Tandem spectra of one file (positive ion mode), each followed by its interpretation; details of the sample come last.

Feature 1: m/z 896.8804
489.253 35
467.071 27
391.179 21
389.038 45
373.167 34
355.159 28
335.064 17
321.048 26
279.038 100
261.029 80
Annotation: No formula scored well. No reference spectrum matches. Eluted at 4.2 min.

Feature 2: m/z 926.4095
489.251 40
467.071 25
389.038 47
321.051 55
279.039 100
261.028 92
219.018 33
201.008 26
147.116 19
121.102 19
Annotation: By mass alone: 121.102 C9H13+. No formula scored well. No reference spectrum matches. Eluted at 4.3 min.

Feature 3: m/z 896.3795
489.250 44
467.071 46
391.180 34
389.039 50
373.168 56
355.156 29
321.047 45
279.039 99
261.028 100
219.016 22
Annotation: No formula scored well. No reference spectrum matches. Eluted at 4.2 min.

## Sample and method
Organism: Capsicum annuum
Acquired on: maXis
Study design: Untargeted LC-MS/MS metabolomics of dissected aerial tissues (leaf, stem, flower, fruit, petiole) of tomato, pepper and Bluewitch nightshade plants, to map metabolite distribution across plant parts for 3D imaging. Tissue types are compared within each species.
Preparation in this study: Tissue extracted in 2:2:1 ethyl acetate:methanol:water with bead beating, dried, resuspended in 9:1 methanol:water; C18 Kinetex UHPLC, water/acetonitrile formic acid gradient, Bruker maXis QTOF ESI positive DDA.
Sample: material: fruit; method: maXis QTOF, C18, positive mode
Study: 3D Nightshade MaXis
Keywords: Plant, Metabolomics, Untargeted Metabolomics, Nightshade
